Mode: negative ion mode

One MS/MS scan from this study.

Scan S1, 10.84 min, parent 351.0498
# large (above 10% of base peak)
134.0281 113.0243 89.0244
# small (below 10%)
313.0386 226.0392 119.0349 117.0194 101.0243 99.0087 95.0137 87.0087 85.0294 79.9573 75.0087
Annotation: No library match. Ranked ion formulas (unconfirmed): C11H15N2O9S-, score 0.20. Low-mass fragments fit 113.0243 C5H5O3-, 89.0244 C3H5O3-, 85.0294 C4H5O2-.
